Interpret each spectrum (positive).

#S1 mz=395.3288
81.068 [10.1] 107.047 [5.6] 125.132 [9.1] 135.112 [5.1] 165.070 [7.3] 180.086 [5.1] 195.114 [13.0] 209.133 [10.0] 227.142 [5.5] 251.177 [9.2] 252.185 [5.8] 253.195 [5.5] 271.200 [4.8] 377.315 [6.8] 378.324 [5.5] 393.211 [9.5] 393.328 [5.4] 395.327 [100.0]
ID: Tentative composition C28H43O+. Retention time: 8.6 min.

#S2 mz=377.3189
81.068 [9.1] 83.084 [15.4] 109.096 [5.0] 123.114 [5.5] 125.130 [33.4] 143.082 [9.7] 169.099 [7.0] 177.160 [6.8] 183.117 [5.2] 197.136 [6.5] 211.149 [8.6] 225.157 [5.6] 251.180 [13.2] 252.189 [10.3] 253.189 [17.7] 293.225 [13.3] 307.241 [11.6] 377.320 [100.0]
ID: Tentative composition C28H41+. Retention time: 8.4 min.

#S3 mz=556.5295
252.267 [20.5] [C17H34N+] 253.268 [5.2] 264.267 [100.0] [C18H34N+] 265.271 [23.5] 272.258 [5.4] 282.280 [17.2] 283.283 [5.4] 318.299 [5.3] [C18H40NO3+] 506.492 [12.9] [C33H64NO2+] 507.500 [7.5] 518.495 [27.5] 519.498 [11.2] 520.497 [4.4] 536.503 [32.8] 537.512 [14.0] 538.519 [24.7] [C34H68NO3+] 539.524 [4.8] 556.531 [9.9] [C34H70NO4+ (precursor)]
ID: Tentatively the lipid Cer 34:0;O3 (C34H69NO4, [M+H]+). Estimated probability 0.57. Retention time: 8.4 min.

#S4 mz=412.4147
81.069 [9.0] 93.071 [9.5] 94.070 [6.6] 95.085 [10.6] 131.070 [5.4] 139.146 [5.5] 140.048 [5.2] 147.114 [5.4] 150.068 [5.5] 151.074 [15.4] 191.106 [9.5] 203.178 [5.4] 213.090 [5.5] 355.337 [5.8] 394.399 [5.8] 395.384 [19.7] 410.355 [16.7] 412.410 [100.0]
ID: Tentative composition C26H54NO2+. This scan alone may not settle the call. Retention time: 8.3 min.

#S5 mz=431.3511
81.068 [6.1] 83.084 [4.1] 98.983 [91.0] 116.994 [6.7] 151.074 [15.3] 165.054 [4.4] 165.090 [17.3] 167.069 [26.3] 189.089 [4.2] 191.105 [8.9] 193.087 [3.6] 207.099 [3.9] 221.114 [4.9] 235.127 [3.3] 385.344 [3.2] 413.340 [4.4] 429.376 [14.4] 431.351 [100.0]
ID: Tentative composition C28H47O3+. This scan alone may not settle the call. Retention time: 8.3 min.

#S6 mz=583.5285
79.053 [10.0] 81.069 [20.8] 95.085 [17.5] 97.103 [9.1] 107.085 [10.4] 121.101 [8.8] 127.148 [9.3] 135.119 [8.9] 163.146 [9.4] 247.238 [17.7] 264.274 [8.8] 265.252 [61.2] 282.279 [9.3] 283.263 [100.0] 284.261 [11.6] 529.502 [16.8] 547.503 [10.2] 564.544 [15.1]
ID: Tentative composition C36H71O5+. Retention time: 8.5 min.

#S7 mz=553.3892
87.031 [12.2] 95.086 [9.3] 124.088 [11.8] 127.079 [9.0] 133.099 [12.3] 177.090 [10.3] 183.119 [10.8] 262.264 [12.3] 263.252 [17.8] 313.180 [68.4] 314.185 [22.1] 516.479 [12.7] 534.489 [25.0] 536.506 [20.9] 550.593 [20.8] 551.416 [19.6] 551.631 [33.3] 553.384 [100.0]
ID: Tentative composition C30H58NaO5S+. This scan alone may not settle the call. Retention time: 8.1 min.

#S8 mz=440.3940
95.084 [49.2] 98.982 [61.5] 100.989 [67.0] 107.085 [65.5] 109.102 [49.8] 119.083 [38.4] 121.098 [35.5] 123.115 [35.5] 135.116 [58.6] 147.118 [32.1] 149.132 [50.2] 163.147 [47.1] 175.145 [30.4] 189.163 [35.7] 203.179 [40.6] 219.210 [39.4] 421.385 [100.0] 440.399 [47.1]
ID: By mass alone: 163.147 C12H19+, 149.132 C11H17+, 135.116 C10H15+, 123.115 C9H15+, 107.085 C8H11+. Retention time: 8.1 min.

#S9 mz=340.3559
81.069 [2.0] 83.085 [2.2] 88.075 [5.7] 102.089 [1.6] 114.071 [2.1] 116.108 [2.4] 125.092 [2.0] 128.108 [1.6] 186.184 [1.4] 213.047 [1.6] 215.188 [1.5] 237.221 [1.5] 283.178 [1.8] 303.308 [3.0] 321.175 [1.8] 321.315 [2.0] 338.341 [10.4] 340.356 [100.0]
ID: Tentative composition C22H46NO+. Retention time: 8.1 min.

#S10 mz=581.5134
81.069 [12.8] [C6H9+] 83.084 [24.7] [C6H11+] 95.085 [16.9] [C7H11+] 97.100 [48.7] [C7H13+] 111.115 [30.1] 119.085 [12.6] [C9H11+] 125.131 [26.7] [C9H17+] 135.115 [13.5] [C10H15+] 139.111 [12.0] [C9H15O+] 139.146 [16.2] 147.116 [13.2] [C11H15+] 153.126 [12.5] [C10H17O+] 193.158 [16.9] [C13H21O+] 245.224 [54.6] [C18H29+] 263.235 [100.0] [C18H31O+] 265.252 [24.2] [C18H33O+] 281.246 [24.8] [C18H33O2+] 283.263 [20.1] [C18H35O2+]
ID: Tentative composition C36H69O5+. Estimated probability 0.72. Retention time: 8.2 min.
Chance of each structure for C36H68O5 [M+H]+: 12-(12-hydroxyoctadecanoyloxy)octadec-9-enoic acid, CCCCCCC(O)CCCCCCCCCCC(=O)OC(CC=CCCCCCCCC(=O)O)CCCCCC: 0.16 | [(Z,12R)-12-hydroxyoctadec-9-enoyl] 12-hydroxyoctadecanoate, CCCCCCC(O)CC=CCCCCCCCC(=O)OC(=O)CCCCCCCCCCC(O)CCCCCC: 0.07 | none of these: 0.77

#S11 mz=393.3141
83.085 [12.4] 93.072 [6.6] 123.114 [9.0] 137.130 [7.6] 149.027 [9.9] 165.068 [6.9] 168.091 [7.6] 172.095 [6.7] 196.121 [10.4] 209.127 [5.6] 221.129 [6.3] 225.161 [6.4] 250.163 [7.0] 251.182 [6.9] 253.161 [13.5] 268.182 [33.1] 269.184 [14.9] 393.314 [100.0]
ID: Tentative composition C28H41O+. This scan alone may not settle the call. Retention time: 8.3 min.

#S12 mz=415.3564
83.084 [2.9] 85.100 [3.2] 95.083 [2.5] 123.078 [3.8] 149.096 [4.0] 151.074 [100.0] [C9H11O2+] 152.077 [5.8] 165.090 [6.2] [C10H13O2+] 177.089 [21.5] [C11H13O2+] 178.093 [2.7] 187.105 [2.5] 191.104 [21.6] 205.120 [14.7] [C13H17O2+] 206.128 [3.9] 219.135 [2.8] 387.326 [2.6] 413.378 [6.9] 415.355 [18.8] [C28H47O2+ (precursor)]
ID: Tentative composition C28H47O2+. Likely class: Prenol lipids. Estimated probability 0.87. Retention time: 8.2 min.
Chance of each structure for C28H46O2 [M+H]+: CC(C)=CCCC(C)CCCC(C)CCCC1(C)CCc2cc(O)c(C)c(C)c2O1: 0.22 | CC(C)=CCCC(C)CCCC(C)CCCC1(C)CCc2c(C)c(O)cc(C)c2O1: 0.13 | none of these: 0.65

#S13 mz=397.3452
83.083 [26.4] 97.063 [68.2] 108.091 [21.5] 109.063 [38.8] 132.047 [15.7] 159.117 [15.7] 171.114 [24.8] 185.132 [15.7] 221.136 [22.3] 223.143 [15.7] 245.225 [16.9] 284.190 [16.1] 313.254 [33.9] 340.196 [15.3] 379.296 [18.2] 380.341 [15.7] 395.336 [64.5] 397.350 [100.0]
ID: By mass alone: 159.117 C12H15+. Retention time: 8.4 min.

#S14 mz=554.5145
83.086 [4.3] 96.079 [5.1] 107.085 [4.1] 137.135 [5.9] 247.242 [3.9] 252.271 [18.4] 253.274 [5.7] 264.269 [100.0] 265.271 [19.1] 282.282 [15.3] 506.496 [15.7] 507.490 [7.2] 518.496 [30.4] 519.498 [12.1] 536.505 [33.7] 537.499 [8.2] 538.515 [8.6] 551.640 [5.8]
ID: The ion is C34H68NO4+. This scan alone may not settle the call. Retention time: 8.5 min.

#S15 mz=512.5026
81.068 [5.4] 228.232 [10.8] [C14H30NO+] 238.253 [14.2] 254.246 [6.4] [C16H32NO+] 256.261 [22.9] [C16H34NO+] 257.266 [6.4] 266.286 [6.9] 274.273 [7.9] [C16H36NO2+] 275.272 [4.8] [C20H35+] 283.277 [6.5] 284.294 [10.3] [C18H38NO+] 299.311 [6.8] 476.485 [6.3] 477.479 [4.3] 494.492 [100.0] [C32H64NO2+] 495.495 [38.3] 509.498 [8.1] 512.503 [31.4] [C32H66NO3+ (precursor)]
ID: Likely formula C32H65NO3 ([M+H]+, ion C32H66NO3+). Likely class: Sphingolipids. Estimated probability 0.94. Retention time: 8.5 min.

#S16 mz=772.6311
81.070 [3.9] 95.085 [6.2] [C7H11+] 97.102 [5.4] 98.983 [6.7] 121.099 [5.9] 135.114 [7.1] 138.056 [3.8] 264.266 [11.4] [C18H34N+] 282.279 [37.0] [C18H36NO+] 306.273 [4.8] 311.304 [3.4] 574.557 [5.5] 592.564 [53.5] [C38H74NO3+] 593.571 [15.2] 594.570 [3.2] 610.578 [100.0] 611.580 [38.3] 612.586 [8.7]
ID: The ion is C44H86NO9+. Likely class: Sphingolipids. Estimated probability 0.99. Retention time: 8.3 min.

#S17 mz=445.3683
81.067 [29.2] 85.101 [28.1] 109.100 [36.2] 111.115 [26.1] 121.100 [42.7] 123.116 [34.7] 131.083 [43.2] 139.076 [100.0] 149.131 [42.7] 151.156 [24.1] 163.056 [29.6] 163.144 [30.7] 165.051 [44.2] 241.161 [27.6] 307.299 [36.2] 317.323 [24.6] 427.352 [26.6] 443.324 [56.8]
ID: By mass alone: 149.131 C11H17+, 123.116 C9H15+, 121.100 C9H13+, 111.115 C8H15+, 109.100 C8H13+, 85.101 C6H13+. Retention time: 8.4 min.

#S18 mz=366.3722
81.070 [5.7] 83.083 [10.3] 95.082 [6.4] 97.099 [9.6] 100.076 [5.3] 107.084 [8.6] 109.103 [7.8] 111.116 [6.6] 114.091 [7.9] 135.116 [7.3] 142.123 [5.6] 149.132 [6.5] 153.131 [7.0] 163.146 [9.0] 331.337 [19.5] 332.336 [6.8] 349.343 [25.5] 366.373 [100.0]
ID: Likely the lipid FA 24:1 amide (C24H47NO, [M+H]+). Retention time: 8.1 min.

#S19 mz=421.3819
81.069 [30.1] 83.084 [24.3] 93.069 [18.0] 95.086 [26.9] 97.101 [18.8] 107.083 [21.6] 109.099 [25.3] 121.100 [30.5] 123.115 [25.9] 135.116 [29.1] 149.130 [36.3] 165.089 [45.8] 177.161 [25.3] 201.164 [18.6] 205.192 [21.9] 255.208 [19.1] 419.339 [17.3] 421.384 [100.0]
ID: By mass alone: 135.116 C10H15+, 121.100 C9H13+, 97.101 C7H13+, 93.069 C7H9+, 83.084 C6H11+, 81.069 C6H9+. Retention time: 8.2 min.

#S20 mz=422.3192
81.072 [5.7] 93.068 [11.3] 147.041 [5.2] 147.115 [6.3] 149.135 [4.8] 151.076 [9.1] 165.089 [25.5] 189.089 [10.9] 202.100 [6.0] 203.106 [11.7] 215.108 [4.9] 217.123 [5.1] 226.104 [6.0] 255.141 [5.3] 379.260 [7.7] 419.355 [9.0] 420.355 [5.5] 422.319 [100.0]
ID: By mass alone: 147.115 C11H15+. Retention time: 8.4 min.

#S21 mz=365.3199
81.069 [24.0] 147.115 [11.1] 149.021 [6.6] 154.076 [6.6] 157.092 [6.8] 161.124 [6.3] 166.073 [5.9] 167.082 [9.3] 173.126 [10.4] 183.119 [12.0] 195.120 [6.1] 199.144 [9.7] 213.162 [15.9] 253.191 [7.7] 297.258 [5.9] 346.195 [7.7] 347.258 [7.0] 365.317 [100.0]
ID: Tentative composition C27H41+. This scan alone may not settle the call. Retention time: 8.4 min.

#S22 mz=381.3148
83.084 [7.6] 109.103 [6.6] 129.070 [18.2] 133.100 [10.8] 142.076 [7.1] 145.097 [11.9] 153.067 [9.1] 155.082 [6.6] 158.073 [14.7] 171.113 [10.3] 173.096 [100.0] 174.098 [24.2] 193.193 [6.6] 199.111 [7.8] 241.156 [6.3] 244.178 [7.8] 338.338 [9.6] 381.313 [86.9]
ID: Ranked ion formulas (unconfirmed): C27H41O+ (49% of fragment height). Under C27H41O+: fragments: 241.156 C17H21O+, 199.111 C14H15O+, 193.193 C14H25+, 173.096 C12H13O+, 133.100 C10H13+, 129.070 C10H9+, 83.084 C6H11+. Retention time: 8.2 min.

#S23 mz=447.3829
82.988 [7.5] 83.084 [4.9] [C6H11+] 98.983 [11.0] 107.086 [6.3] [C8H11+] 135.078 [35.3] 149.096 [6.1] [C10H13O+] 163.074 [24.8] [C10H11O2+] 164.080 [4.4] 165.089 [100.0] [C10H13O2+] 166.093 [15.1] 177.090 [5.8] [C11H13O2+] 181.084 [9.2] [C10H13O3+] 205.120 [3.8] 401.379 [11.3] 429.371 [86.1] [C29H49O2+] 430.374 [23.1] 445.356 [10.7] 447.379 [65.7] [C29H51O3+ (precursor)]
ID: Likely formula C29H50O3 ([M+H]+, ion C29H51O3+). Likely class: Prenol lipids. Estimated probability 0.84. Retention time: 8.6 min.
Chance of each structure for C29H50O3 [M+H]+: Tocopherylquinone, CC1=C(C)C(=O)C(CCC(C)(O)CCCC(C)CCCC(C)CCCC(C)C)=C(C)C1=O: 0.50 | CC1=C(C)C(=O)C2(CCC(C)CCCC(C)CCCC(C)CCCC(C)C)OC2(C)C1=O: 0.06 | CC1=C(C)C2=C(CCC(C)(CCCC(C)CCCC(C)CCCC(C)C)O2)C(C)(O)C1=O: 0.06 | Cc1c(O)c(C)c2c(c1CO)OC(C)(CCCC(C)CCCC(C)CCCC(C)C)CC2: 0.05 | CC1=C(C)C(C)(O)C(=O)C2=C1OC(C)(CCCC(C)CCCC(C)CCCC(C)C)CC2: 0.04 | none of these: 0.29

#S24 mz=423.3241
81.068 [36.0] [C6H9+] 95.086 [53.5] [C7H11+] 107.084 [65.5] [C8H11+] 109.099 [42.0] 121.099 [53.5] [C9H13+] 123.115 [27.5] [C9H15+] 133.101 [29.3] [C10H13+] 135.119 [51.3] 147.116 [40.6] [C11H15+] 149.129 [41.8] 163.146 [55.8] [C12H19+] 165.090 [100.0] [C10H13O2+] 189.162 [31.9] [C14H21+] 201.163 [29.9] [C15H21+] 205.118 [27.3] 205.194 [56.2] [C15H25+] 351.308 [28.7] 421.379 [83.6]
ID: Tentative composition C29H43O2+. Estimated probability 0.55. Retention time: 8.2 min.

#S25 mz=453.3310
83.086 [6.3] 85.099 [4.3] 92.068 [4.0] 98.985 [38.1] 99.116 [4.5] [C7H15+] 121.096 [3.4] 187.034 [100.0] [C9H8NaO3+] 188.036 [13.9] 189.043 [5.7] 193.102 [4.1] 203.164 [4.8] [C11H23O3+] 205.045 [12.4] 217.037 [3.3] 265.252 [3.6] 436.415 [3.4] 450.394 [4.4] 451.410 [4.6] 453.333 [99.6] [C28H46NaO3+ (precursor)]
ID: Tentative composition C28H46NaO3+. Another ion of the same compound would help confirm this. Estimated probability 0.59. Retention time: 8.3 min.

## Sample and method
Species: Homo sapiens
Acquired on: maXis
Material: feces (swab extract)
Extract: 90% ethanol
Project: AMG 500 09202016
Keywords: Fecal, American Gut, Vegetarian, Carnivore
